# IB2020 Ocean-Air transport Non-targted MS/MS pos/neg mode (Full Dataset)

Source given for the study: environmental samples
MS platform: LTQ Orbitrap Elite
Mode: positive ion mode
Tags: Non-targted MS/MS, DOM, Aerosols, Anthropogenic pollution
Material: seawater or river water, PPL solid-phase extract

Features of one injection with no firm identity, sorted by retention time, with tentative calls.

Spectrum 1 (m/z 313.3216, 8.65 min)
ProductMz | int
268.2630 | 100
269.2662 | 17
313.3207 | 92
Neutral losses: C2H7N to 268.2630. Likely N-[3-(dimethylamino)propyl]tetradecanamide, CCCCCCCCCCCCCC(=O)NCCCN(C)C or a close isomer (C19H40N2O, [M+H]+). Class: Fatty Acyls. Estimated probability 0.81.
Candidates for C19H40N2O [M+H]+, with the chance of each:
N-[3-(dimethylamino)propyl]tetradecanamide, CCCCCCCCCCCCCC(=O)NCCCN(C)C (0.81)
not listed (0.19)

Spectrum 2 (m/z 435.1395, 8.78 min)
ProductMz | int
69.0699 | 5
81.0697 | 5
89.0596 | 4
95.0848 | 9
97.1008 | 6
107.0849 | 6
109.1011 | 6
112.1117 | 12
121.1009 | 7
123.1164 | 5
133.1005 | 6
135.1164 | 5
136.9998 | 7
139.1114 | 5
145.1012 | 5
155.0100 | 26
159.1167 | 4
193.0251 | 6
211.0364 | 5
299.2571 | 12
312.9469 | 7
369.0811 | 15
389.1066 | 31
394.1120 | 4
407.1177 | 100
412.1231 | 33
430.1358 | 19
By mass alone: 133.1005 C10H13+, 123.1164 C9H15+, 121.1009 C9H13+, 112.1117 C7H14N+, 109.1011 C8H13+, 107.0849 C8H11+, 97.1008 C7H13+, 95.0848 C7H11+.

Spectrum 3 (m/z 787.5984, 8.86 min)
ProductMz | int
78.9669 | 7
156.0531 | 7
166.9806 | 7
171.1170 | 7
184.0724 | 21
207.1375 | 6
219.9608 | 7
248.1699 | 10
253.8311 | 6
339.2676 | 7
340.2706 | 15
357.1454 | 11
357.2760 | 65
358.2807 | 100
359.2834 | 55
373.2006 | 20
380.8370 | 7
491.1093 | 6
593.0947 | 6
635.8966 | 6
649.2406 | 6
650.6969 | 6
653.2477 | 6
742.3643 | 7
Ion formula probably C48H81O8+. What was isolated is the M+2 isotope of that ion.

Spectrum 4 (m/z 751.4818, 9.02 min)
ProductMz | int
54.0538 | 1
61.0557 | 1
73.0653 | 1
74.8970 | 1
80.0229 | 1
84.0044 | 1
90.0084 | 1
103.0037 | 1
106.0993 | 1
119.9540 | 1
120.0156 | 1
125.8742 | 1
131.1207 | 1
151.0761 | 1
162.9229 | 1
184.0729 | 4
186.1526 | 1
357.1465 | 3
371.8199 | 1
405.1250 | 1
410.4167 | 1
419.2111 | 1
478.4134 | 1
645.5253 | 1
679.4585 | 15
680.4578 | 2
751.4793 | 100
Composition C44H68N2O6P+; not identified further. This scan alone may not settle the call. Estimated probability 0.91.

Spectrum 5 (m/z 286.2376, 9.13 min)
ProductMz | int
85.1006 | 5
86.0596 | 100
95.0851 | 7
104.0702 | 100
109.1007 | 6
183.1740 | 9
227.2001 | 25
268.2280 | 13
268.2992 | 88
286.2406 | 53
Likely formula C16H31NO3 ([M+H]+, ion C16H32NO3+). Estimated probability 0.87.

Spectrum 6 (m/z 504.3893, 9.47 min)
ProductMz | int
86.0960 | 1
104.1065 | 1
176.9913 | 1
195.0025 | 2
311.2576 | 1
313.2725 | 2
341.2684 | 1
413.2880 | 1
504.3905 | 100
Ion formula probably C27H54NO7+. This scan alone may not settle the call. Estimated probability 0.88.

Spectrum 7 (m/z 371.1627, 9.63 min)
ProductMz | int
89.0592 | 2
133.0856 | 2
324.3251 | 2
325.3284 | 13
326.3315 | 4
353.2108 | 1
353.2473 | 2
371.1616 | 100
By mass alone: 133.0856 C6H13O3+, 89.0592 C4H9O2+. Often a marker: 89.0592 (polyethylene glycol unit); isomers are possible.

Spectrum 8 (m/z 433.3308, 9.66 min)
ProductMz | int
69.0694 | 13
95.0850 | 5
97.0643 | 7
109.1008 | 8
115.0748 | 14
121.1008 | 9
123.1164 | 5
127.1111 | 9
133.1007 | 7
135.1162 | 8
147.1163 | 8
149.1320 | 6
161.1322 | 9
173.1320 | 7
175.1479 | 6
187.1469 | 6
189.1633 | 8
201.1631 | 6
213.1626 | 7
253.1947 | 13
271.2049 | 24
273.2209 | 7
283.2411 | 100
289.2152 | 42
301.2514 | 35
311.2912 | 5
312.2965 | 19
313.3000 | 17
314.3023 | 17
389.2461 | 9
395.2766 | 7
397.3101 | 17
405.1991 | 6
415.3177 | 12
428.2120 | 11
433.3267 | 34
Likely formula C27H44O4 ([M+H]+, ion C27H45O4+). Estimated probability 0.87.
Candidates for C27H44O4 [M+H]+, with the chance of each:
Gitogenin, CC1CCC2(OC1)OC1CC3C4CCC5CC(O)C(O)CC5(C)C4CCC3(C)C1C2C (0.15)
CC1CCC2(OC1)OC1CC3C4CCC5C(O)C(O)CCC5(C)C4CCC3(C)C1C2C (0.05)
5beta-spirostan-1beta,3alpha-diol, CC1CCC2(OC1)OC1CC3C4CCC5CC(O)CC(O)C5(C)C4CCC3(C)C1C2C (0.04)
Digalogenin, CC1CCC2(OC1)OC1C(O)C3C4CCC5CC(O)CCC5(C)C4CCC3(C)C1C2C (0.04)
Rockogenin, CC1CCC2(OC1)OC1CC3C4CCC5CC(O)CCC5(C)C4CC(O)C3(C)C1C2C (0.04)
not listed (0.68)

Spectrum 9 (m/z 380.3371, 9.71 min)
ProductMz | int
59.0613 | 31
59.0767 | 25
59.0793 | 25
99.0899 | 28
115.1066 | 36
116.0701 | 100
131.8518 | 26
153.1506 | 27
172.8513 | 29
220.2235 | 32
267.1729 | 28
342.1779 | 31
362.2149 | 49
Ion formula probably C20H46NO5+. This scan alone may not settle the call.

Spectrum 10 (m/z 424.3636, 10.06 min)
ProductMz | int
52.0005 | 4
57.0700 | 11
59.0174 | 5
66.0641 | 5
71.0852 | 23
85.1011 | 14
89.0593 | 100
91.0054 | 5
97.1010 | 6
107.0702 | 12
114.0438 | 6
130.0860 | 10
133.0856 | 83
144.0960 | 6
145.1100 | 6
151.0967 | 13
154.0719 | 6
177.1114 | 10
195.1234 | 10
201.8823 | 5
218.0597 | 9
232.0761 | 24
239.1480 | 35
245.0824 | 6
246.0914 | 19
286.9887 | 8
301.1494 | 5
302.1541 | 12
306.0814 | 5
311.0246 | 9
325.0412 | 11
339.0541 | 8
Peaks explained: 239.1480 C10H23O6+, 151.0967 C6H15O4+, 107.0702 C4H11O3+, 85.1011 C6H13+, 71.0852 C5H11+, 57.0700 C4H9+. [M+NH4]+ of C22H46O6; a weak lead is Laureth-5, CCCCCCCCCCCCOCCOCCOCCOCCOCCO or something close to it. Estimated probability 0.65.
Candidates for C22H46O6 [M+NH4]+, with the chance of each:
Laureth-5, CCCCCCCCCCCCOCCOCCOCCOCCOCCO (0.48)
not listed (0.52)

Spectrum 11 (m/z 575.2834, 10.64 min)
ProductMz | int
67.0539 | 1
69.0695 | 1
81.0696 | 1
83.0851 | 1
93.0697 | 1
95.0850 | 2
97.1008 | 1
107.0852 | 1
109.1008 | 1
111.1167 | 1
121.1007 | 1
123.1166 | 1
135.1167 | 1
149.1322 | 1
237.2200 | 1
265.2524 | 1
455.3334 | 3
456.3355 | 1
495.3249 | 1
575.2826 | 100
Neutral losses: SO3 to 495.3249. By mass alone: 135.1167 C10H15+, 121.1007 C9H13+, 109.1008 C8H13+, 97.1008 C7H13+, 95.0850 C7H11+, 83.0851 C6H11+, 81.0696 C6H9+, 69.0695 C5H9+.

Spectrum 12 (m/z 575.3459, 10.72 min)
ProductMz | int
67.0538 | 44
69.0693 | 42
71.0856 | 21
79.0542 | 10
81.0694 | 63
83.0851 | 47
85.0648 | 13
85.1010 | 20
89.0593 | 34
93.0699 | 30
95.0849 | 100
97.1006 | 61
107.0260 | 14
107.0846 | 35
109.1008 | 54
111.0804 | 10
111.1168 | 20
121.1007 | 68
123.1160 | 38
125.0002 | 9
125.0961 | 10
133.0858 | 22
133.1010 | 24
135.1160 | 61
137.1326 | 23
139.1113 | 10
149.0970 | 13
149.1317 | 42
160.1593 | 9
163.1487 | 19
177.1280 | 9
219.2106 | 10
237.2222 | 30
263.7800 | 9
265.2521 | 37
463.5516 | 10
Ion formula probably C26H55O11S+. The call may need more than this one scan. Estimated probability 0.69.
Candidates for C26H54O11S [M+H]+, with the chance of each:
CCCCCCCCCCCCOCCOCCOCCOCCOCCOCCOCCOS(=O)(=O)O (0.37)
not listed (0.63)

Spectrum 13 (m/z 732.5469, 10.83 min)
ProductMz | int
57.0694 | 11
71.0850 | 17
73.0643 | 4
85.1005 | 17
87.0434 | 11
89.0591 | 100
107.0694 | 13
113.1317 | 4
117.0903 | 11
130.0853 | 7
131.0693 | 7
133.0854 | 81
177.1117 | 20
[M+NH4]+ of C36H74O13; a weak lead is CCCCCCCCCCCCOCCOCCOCCOCCOCCOCCOCCOCCOCCOCCOCCOCCO or something close to it. Class: Organooxygen compounds. Estimated probability 0.52.
Candidates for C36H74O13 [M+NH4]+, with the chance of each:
CCCCCCCCCCCCOCCOCCOCCOCCOCCOCCOCCOCCOCCOCCOCCOCCO (0.37)
not listed (0.63)

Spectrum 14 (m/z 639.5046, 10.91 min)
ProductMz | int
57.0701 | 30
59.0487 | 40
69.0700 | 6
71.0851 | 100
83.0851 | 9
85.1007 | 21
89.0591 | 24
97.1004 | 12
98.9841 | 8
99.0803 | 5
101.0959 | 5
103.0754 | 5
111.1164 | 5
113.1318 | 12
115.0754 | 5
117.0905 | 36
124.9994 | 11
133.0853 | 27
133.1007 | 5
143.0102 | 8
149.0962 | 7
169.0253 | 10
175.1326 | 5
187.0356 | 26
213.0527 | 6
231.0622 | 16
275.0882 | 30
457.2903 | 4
Ion formula probably C34H71O10+. Another ion of the same compound would help confirm this. Estimated probability 0.88.

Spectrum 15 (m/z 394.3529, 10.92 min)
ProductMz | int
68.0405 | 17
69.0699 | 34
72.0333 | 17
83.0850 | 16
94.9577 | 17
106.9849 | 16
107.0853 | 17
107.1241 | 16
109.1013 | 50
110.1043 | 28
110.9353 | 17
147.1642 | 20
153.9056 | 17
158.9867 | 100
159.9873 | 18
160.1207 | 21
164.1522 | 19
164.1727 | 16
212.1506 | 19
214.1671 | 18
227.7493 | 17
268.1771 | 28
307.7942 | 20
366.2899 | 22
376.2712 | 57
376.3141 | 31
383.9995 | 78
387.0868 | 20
Ion formula probably C21H48NO5+. Another ion of the same compound would help confirm this.

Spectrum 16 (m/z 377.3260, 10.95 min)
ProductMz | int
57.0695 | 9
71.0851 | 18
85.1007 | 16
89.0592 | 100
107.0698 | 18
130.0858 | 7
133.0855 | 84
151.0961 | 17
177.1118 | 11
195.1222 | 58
Fragment formulas: 195.1222 C8H19O5+, 107.0698 C4H11O3+, 71.0851 C5H11+. [M+H]+ of C21H44O5; a weak lead is 2-[2-[2-(2-tridecoxyethoxy)ethoxy]ethoxy]ethanol, CCCCCCCCCCCCCOCCOCCOCCOCCO or something close to it. Class: Organooxygen compounds. Estimated probability 0.58.
Candidates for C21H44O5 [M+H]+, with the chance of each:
2-[2-[2-(2-tridecoxyethoxy)ethoxy]ethoxy]ethanol, CCCCCCCCCCCCCOCCOCCOCCOCCO (0.58)
not listed (0.42)
